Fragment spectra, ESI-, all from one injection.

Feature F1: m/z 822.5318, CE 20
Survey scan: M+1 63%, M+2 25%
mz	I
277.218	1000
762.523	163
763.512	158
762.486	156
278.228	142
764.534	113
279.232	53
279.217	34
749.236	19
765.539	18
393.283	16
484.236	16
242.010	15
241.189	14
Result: Tentatively the lipid PC 36:6 (C44H76NO8P, [M+HCOO]-). A better scan would help confirm this. Estimated probability 0.57. Observed at 225 s.
Assigned peaks: m/z 277.218 C18H29O2-

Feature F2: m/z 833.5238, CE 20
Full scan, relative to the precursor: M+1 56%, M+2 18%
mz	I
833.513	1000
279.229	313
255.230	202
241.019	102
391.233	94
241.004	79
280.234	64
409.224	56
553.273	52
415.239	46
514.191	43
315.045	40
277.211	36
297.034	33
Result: Best ion formula, uncertain: C43H78O13P-. Observed at 226 s.

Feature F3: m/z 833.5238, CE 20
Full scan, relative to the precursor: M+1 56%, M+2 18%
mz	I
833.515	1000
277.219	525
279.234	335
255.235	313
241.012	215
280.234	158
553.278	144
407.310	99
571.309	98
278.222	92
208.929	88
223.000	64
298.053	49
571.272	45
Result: C43H78O13P-; most likely C43H79O13P as [M-H]-. No structure assigned. A better scan would help confirm this. Estimated probability 0.91. Observed at 226 s.
Assigned peaks: m/z 223.000 C6H8O7P-; m/z 255.235 C16H31O2-; m/z 277.219 C18H29O2-; m/z 279.234 C18H31O2-; m/z 553.278 C25H46O11P-; m/z 833.515 C43H78O13P- precursor

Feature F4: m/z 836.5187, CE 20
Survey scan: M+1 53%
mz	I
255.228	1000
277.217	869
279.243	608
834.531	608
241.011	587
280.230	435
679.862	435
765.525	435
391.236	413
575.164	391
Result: Best ion formula, uncertain: C43H80ClNO10P-. Another ion of the same compound would help confirm this. Observed at 227 s.

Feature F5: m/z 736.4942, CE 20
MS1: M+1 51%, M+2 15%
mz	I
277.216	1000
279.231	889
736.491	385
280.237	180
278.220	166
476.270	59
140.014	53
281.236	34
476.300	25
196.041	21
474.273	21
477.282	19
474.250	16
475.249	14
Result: C41H71NO8P-; most likely C41H72NO8P as [M-H]-. No structure assigned. Likely class: Glycerophospholipids. A better scan would help confirm this. Estimated probability 0.93. Observed at 230 s.
Assigned peaks: m/z 277.216 C18H29O2-; m/z 279.231 C18H31O2-; m/z 736.491 C41H71NO8P- precursor

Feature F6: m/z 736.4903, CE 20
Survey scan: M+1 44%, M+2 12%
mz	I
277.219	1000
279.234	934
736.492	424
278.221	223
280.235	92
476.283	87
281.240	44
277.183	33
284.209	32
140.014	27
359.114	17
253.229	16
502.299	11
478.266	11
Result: Tentatively the lipid PE 36:5 (C41H72NO8P, [M-H]-). Estimated probability 0.52. Observed at 231 s.
Assigned peaks: m/z 277.219 C18H29O2-; m/z 279.234 C18H31O2-; m/z 736.492 C41H71NO8P- precursor

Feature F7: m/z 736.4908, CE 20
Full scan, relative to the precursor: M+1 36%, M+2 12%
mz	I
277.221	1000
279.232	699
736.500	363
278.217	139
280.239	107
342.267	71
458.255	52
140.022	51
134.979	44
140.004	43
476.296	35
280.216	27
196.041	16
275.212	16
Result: Ion formula C41H71NO8P-; adduct and structure open. Observed at 233 s.

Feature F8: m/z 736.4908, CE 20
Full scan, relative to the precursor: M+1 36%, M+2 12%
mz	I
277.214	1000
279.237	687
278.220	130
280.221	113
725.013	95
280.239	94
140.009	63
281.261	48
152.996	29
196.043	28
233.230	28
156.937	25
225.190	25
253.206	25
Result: Ion formula C41H71NO8P-; adduct and structure open. A better scan would help confirm this. Much of the strong signal is not assigned to this ion. Observed at 234 s.

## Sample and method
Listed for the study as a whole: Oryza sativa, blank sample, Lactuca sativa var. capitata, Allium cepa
MS platform: Waters Xevo G2 Q-Tof
Sample: tissue: leaf, stem; organism: Eutrema japonicum
Study: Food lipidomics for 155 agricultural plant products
